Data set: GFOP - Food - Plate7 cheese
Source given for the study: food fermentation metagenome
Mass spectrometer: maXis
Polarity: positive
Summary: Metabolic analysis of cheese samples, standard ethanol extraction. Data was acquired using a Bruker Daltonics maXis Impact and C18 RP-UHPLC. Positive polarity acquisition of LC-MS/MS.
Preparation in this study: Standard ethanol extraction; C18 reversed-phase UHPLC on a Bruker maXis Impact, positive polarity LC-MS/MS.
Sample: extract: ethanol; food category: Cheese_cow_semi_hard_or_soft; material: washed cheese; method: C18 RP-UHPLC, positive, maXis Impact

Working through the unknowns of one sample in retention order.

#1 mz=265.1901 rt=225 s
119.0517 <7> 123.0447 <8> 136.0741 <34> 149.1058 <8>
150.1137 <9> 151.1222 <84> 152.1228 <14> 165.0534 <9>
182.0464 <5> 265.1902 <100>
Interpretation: The ion is C15H25N2O2+. A better scan would help confirm this.
Peaks:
- 123.0447 C7H7O2+
- 150.1137 C9H14N2+•
- 151.1222 C9H15N2+
- 265.1902 C15H25N2O2+ precursor

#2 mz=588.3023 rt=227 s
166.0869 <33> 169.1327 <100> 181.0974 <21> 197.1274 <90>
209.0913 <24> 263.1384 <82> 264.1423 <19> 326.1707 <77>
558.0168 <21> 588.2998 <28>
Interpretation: [M+H]+ of C29H41N5O8; probably CC(C)C(NC(=O)C1CCCN1)C(=O)NC(CCC(=O)O)C(=O)N1CCCC1C(=O)NC(Cc1ccccc1)C(=O)O or a near isomer. Likely class: Polypeptides.
Possible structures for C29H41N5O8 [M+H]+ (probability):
- CC(C)C(NC(=O)C1CCCN1)C(=O)NC(CCC(=O)O)C(=O)N1CCCC1C(=O)NC(Cc1ccccc1)C(=O)O, p=0.79
- other, p=0.21
Peaks:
- 166.0869 C9H12NO2+
- 169.1327 C9H17N2O+
- 181.0974 C9H13N2O2+
- 197.1274 C10H17N2O2+
- 209.0913 C10H13N2O3+
- 263.1384 C14H19N2O3+
- 326.1707 C15H24N3O5+
- 588.2998 C29H42N5O8+ precursor

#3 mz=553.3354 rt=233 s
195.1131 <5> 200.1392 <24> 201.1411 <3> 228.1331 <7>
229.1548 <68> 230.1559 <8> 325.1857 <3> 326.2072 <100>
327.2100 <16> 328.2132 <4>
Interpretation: Tentatively CCC(C)C(NC(=O)C(N)CC(N)=O)C(=O)N1CCCC1C(=O)N1CCCC1C(=O)NC(CC(C)C)C(=O)O or a related isomer (C26H44N6O7, [M+H]+). Likely class: Polypeptides.
Possible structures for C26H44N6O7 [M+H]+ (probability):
- CCC(C)C(NC(=O)C(N)CC(N)=O)C(=O)N1CCCC1C(=O)N1CCCC1C(=O)NC(CC(C)C)C(=O)O, p=0.30
- CCC(C)C(NC(=O)C1CCCN1C(=O)C1CCCN1C(=O)C(NC(=O)C(N)CC(N)=O)C(C)CC)C(=O)O (in silico), p=0.10
- other, p=0.60
Peaks:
- 195.1131 C10H15N2O2+
- 200.1392 C9H18N3O2+
- 228.1331 C10H18N3O3+
- 229.1548 C11H21N2O3+
- 326.2072 C16H28N3O4+

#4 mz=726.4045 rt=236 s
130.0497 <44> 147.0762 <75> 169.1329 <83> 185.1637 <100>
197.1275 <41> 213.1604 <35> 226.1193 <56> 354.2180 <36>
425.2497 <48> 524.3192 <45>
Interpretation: Fragments with one fitting formula: 130.0497 C5H8NO3+. Formula: undetermined. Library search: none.

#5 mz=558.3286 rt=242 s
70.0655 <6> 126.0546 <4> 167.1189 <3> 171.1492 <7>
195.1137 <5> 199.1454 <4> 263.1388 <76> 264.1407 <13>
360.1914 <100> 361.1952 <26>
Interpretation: [M+H]+ of C29H43N5O6; probably CC(C)C(N)C(=O)NC(C(=O)N1CCCC1C(=O)N1CCCC1C(=O)NC(Cc1ccccc1)C(=O)O)C(C)C or a near isomer.
Possible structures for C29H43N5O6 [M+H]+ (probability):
- CC(C)C(N)C(=O)NC(C(=O)N1CCCC1C(=O)N1CCCC1C(=O)NC(Cc1ccccc1)C(=O)O)C(C)C, p=0.79
- other, p=0.21
Peaks:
- 70.0655 C4H8N+
- 126.0546 C6H8NO2+
- 171.1492 C9H19N2O+
- 195.1137 C10H15N2O2+
- 263.1388 C14H19N2O3+
- 360.1914 C19H26N3O4+

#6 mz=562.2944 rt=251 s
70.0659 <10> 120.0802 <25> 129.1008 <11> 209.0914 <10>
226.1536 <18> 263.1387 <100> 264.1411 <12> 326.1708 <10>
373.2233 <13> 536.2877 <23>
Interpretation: Fragments with one fitting formula: 120.0802 C8H10N+, 70.0659 C4H8N+. Commonly read as 120.0802 (phenylalanine immonium), though other structures fit. Formula: undetermined. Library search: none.

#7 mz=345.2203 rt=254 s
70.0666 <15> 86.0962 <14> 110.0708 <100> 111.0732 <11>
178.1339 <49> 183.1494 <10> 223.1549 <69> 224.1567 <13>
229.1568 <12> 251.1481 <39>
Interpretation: Reads as magnesium adduct ion (MgC13H34N2O5Na+).

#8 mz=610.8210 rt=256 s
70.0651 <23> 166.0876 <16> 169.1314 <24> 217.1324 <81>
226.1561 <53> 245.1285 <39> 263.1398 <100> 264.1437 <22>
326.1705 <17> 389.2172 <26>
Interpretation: Fragments with one fitting formula: 70.0651 C4H8N+. Commonly read as 70.0651 (proline immonium), though other structures fit. Formula: undetermined. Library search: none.

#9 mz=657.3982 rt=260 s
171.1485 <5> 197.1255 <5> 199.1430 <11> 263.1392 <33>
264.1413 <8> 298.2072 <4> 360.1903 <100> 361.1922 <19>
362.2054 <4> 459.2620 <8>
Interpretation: [M+H]+ of C34H52N6O7; probably CC(C)C(N)C(=O)NC(C(=O)NC(C(=O)N1CCCC1C(=O)N1CCCC1C(=O)NC(Cc1ccccc1)C(=O)O)C(C)C)C(C)C or a near isomer. Likely class: Polypeptides.
Possible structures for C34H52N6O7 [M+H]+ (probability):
- CC(C)C(N)C(=O)NC(C(=O)NC(C(=O)N1CCCC1C(=O)N1CCCC1C(=O)NC(Cc1ccccc1)C(=O)O)C(C)C)C(C)C, p=0.72
- other, p=0.28
Peaks:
- 171.1485 C9H19N2O+
- 197.1255 C5H17N4O4+
- 199.1430 C10H19N2O2+
- 263.1392 C14H19N2O3+
- 360.1903 C19H26N3O4+
- 459.2620 C24H35N4O5+

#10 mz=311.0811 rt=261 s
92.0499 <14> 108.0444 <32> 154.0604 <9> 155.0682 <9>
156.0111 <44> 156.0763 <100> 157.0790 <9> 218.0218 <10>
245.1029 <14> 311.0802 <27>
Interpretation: Likely Sulfadimethoxine, COc1cc(NS(=O)(=O)c2ccc(N)cc2)nc(OC)n1 (C12H14N4O4S, [M+H]+). Likely class: Benzene and substituted derivatives.
Possible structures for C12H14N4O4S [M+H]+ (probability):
- Sulfadimethoxine, COc1cc(NS(=O)(=O)c2ccc(N)cc2)nc(OC)n1, p=0.79
- sulphamoprine, COc1cc(OC)nc(NS(=O)(=O)c2ccc(N)cc2)n1, p=0.09
- Sulfadoxine, COc1ncnc(NS(=O)(=O)c2ccc(N)cc2)c1OC, p=0.05
- other, p=0.07
Peaks:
- 92.0499 C6H6N+ from *c1ccc(N)cc1
- 108.0444 C6H6NO+
- 154.0604 C6H8N3O2+ from *Nc1cc(OC)nc(OC)n1
- 156.0111 C6H6NO2S+ from *S(=O)(=O)c1ccc(N)cc1
- 156.0763 C6H10N3O2+ from *Nc1cc(OC)nc(OC)n1
- 218.0218 C6H8N3O4S+ from *S(=O)(=O)Nc1cc(OC)nc(OC)n1
- 245.1029 C12H13N4O2+ (loss of H2O2S)
- 311.0802 C12H15N4O4S+ precursor

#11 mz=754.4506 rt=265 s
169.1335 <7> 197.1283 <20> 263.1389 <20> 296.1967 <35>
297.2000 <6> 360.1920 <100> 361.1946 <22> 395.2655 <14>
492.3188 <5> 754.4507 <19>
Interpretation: Ion formula probably C39H60N7O8+.
Possible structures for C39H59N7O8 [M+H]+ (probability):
- CC(C)C(NC(=O)C1CCCN1)C(=O)NC(C(=O)NC(C(=O)N1CCCC1C(=O)N1CCCC1C(=O)NC(Cc1ccccc1)C(=O)O)C(C)C)C(C)C (in silico), p=0.07
- CC(C)C(N)C(=O)N1CCCC1C(=O)NC(C(=O)NC(C(=O)N1CCCC1C(=O)N1CCCC1C(=O)NC(Cc1ccccc1)C(=O)O)C(C)C)C(C)C (in silico), p=0.03
- other, p=0.90
Peaks:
- 169.1335 C9H17N2O+
- 197.1283 C10H17N2O2+
- 263.1389 C14H19N2O3+
- 296.1967 C15H26N3O3+
- 754.4507 C39H60N7O8+ precursor

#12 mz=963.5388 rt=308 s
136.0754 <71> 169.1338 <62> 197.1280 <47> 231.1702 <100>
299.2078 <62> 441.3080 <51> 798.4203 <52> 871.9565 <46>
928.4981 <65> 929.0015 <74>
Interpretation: Mass differences fit H2O + NH3 to 928.4981. Formula: undetermined. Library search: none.

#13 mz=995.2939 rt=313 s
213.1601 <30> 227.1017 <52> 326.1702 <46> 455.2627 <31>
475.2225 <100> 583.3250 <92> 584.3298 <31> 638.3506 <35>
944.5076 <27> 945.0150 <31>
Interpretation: Formula: undetermined. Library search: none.

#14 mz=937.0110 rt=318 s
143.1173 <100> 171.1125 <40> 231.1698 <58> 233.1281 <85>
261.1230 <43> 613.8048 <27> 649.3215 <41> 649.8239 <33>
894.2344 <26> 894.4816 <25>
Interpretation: Formula: undetermined. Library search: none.

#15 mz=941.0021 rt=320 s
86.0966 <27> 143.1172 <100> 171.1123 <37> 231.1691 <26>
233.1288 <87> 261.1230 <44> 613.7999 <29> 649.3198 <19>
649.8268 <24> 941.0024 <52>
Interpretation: Fragments with one fitting formula: 86.0966 C5H12N+. Commonly read as 86.0966 (leucine or isoleucine immonium), though other structures fit. Formula: undetermined. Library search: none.

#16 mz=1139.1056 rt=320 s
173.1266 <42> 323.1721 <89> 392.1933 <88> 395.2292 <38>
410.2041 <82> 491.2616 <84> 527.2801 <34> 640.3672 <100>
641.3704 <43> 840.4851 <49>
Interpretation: Formula: undetermined. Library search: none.

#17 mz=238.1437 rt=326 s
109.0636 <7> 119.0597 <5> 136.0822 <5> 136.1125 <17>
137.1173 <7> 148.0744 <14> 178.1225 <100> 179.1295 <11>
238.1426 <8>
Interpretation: C13H20NO3+; most likely C13H19NO3 as [M+H]+. No structure assigned.
Peaks:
- 109.0636 C7H9O+
- 136.1125 C9H14N+
- 148.0744 C9H10NO+ (loss of C4H10O2)
- 178.1225 C11H16NO+ (loss of C2H4O2)
- 179.1295 C11H17NO+•
- 238.1426 C13H20NO3+ precursor

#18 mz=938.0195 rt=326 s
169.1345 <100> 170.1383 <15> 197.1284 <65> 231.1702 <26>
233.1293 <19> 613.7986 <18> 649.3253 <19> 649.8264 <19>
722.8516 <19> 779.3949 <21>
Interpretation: Fragments with one fitting formula: 169.1345 C9H17N2O+. Formula: undetermined. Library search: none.

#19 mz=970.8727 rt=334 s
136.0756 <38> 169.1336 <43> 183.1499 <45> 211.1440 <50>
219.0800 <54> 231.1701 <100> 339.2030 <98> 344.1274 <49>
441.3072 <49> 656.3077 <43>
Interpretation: Formula: undetermined. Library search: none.

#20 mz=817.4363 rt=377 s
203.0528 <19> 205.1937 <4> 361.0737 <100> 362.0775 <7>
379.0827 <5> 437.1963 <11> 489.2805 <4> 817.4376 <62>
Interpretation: [M+Na]+ of C42H66O14; probably CC1(C)CCC2(C(=O)O)CCC3(C)C(=CCC4C5(C)CCC(OC6OC(C(=O)O)C(O)C(OC7OC(CO)C(O)C(O)C7O)C6O)C(C)(C)C5CCC43C)C2C1 or a near isomer. Likely class: Prenol lipids.
Possible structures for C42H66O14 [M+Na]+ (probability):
- Zingibroside R1, CC1(C)CCC2(C(=O)O)CCC3(C)C(=CCC4C5(C)CCC(OC6OC(C(=O)O)C(O)C(O)C6OC6OC(CO)C(O)C(O)C6O)C(C)(C)C5CCC43C)C2C1, p=0.14
- Calendulaglycoside E, CC1(C)CCC2(C(=O)O)CCC3(C)C(=CCC4C5(C)CCC(OC6OC(C(=O)O)C(OC7OC(CO)C(O)C(O)C7O)C(O)C6O)C(C)(C)C5CCC43C)C2C1, p=0.09
- CC1(C)CCC2(C(=O)O)CCC3(C)C(=CCC4C5(C)CCC(OC6OC(C(=O)O)C(O)C(OC7OC(CO)C(O)C(O)C7O)C6O)C(C)(C)C5CCC43C)C2C1, p=0.08
- other, p=0.69
Peaks:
- 203.0528 C6H12NaO6+
- 817.4376 C42H66NaO14+ precursor

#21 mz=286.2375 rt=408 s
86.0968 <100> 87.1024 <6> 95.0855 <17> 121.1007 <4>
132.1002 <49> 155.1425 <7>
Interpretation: Tentatively 2-(decanoylamino)hexanoic acid, CCCCCCCCCC(=O)NC(CCCC)C(=O)O or a related isomer (C16H31NO3, [M+H]+). Likely class: Carboxylic acids and derivatives.
Possible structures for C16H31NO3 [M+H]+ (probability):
- Leu-C10:0, CCCCCCCCCC(=O)NC(CC(C)C)C(=O)O, p=0.30
- 2-(decanoylamino)hexanoic acid, CCCCCCCCCC(=O)NC(CCCC)C(=O)O, p=0.04
- 2-(decanoylamino)-3-methylpentanoic acid, CCCCCCCCCC(=O)NC(C(=O)O)C(C)CC (in silico), p=0.03
- other, p=0.63
Peaks:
- 86.0968 C5H12N+
- 95.0855 C7H11+
- 121.1007 C9H13+
- 155.1425 C10H19O+

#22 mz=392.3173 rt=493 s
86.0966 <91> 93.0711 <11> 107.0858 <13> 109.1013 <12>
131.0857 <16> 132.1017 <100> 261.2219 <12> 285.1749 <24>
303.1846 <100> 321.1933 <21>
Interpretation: C24H42NO3+; most likely C24H41NO3 as [M+H]+. No structure assigned.
Peaks:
- 86.0966 C5H12N+
- 107.0858 C8H11+
- 109.1013 C8H13+
- 131.0857 C10H11+
- 132.1017 C6H14NO2+
- 261.2219 C18H29O+

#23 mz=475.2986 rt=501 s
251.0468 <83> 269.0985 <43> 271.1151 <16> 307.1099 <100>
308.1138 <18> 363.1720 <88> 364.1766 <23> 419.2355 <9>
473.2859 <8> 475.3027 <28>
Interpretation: C28H44O4P+; most likely C28H43O4P as [M+H]+. No structure assigned.
Possible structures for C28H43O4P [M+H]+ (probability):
- bis(2,4-ditert-butylphenyl) hydrogen phosphate, CC(C)(C)c1ccc(OP(=O)(O)Oc2ccc(C(C)(C)C)cc2C(C)(C)C)c(C(C)(C)C)c1, p=0.30
- bis(2,6-ditert-butylphenyl) hydrogen phosphate, CC(C)(C)c1cccc(C(C)(C)C)c1OP(=O)(O)Oc1c(C(C)(C)C)cccc1C(C)(C)C, p=0.07
- CC(C)(C)CC(C)(C)c1ccc(OP(=O)(O)Oc2ccc(C(C)(C)CC(C)(C)C)cc2)cc1, p=0.04
- bis(3,5-ditert-butylphenyl) hydrogen phosphate, CC(C)(C)c1cc(OP(=O)(O)Oc2cc(C(C)(C)C)cc(C(C)(C)C)c2)cc(C(C)(C)C)c1, p=0.03
- other, p=0.56
Peaks:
- 307.1099 C16H20O4P+
- 363.1720 C20H28O4P+
- 419.2355 C24H36O4P+ (loss of C4H8)

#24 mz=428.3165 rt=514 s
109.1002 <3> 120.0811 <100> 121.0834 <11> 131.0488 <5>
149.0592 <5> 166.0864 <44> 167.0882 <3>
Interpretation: A weak lead: FA 18:2 amide of phenylalanine, C27H41NO3, [M+H]+.
Peaks:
- 120.0811 C8H10N+
- 131.0488 C9H7O+
- 149.0592 C9H9O2+
- 166.0864 C9H12NO2+

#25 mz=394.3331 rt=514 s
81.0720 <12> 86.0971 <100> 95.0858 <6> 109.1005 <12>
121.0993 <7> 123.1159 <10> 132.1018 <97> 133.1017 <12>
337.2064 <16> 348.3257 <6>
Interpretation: A weak lead: FA 18:2 amide of leucine, C24H43NO3, [M+H]+.
Peaks:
- 86.0971 C5H12N+
- 95.0858 C7H11+
- 109.1005 C8H13+
- 123.1159 C9H15+
- 132.1018 C6H14NO2+
- 133.1017 C10H13+
- 348.3257 C23H42NO+ (loss of CH2O2)

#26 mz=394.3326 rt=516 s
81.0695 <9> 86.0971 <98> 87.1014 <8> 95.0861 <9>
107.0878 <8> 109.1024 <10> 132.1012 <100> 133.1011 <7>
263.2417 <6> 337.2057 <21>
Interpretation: A weak lead: FA 18:2 amide of leucine, C24H43NO3, [M+H]+.
Peaks:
- 81.0695 C6H9+
- 86.0971 C5H12N+
- 95.0861 C7H11+
- 132.1012 C6H14NO2+
- 133.1011 C10H13+

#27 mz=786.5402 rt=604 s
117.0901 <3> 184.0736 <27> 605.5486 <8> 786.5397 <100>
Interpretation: Ion formula probably C46H77NO7P+. A better scan would help confirm this.
Peaks:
- 117.0901 C6H13O2+
- 184.0736 C5H15NO4P+
- 605.5486 C39H73O4+
- 786.5397 C46H77NO7P+ precursor

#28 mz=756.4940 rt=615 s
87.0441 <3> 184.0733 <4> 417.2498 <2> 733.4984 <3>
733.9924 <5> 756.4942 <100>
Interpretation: Ion formula probably C44H71NO7P+.

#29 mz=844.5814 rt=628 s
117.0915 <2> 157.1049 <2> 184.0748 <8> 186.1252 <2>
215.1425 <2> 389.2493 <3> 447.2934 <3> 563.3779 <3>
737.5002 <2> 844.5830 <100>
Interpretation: Ion formula probably C47H84NNaO8P+. A better scan would help confirm this.
Peaks:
- 117.0915 C6H13O2+
- 184.0748 C12H10NO+
- 186.1252 C11H17NNa+
- 215.1425 C15H19O+
- 844.5830 C47H84NNaO8P+ precursor

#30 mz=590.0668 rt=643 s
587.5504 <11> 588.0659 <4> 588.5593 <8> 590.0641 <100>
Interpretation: Reads as inorganic or metal-containing ion. A better scan would help confirm this.

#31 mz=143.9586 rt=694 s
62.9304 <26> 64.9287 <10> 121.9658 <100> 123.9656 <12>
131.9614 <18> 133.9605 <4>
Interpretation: Reads as inorganic or metal-containing ion.

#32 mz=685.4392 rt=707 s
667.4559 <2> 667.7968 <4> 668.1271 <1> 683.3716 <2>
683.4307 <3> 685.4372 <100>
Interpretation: Ion formula probably C42H63NaO4P+. Another ion of the same compound would help confirm this.

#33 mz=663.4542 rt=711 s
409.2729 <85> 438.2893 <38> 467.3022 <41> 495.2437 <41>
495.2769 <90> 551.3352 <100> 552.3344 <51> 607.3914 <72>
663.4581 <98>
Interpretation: Ion formula probably C42H64O4P+.

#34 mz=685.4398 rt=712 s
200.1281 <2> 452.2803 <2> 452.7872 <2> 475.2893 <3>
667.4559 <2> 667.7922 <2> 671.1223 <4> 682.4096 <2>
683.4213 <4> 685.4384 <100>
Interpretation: Ion formula probably C42H63NaO4P+. Another ion of the same compound would help confirm this.
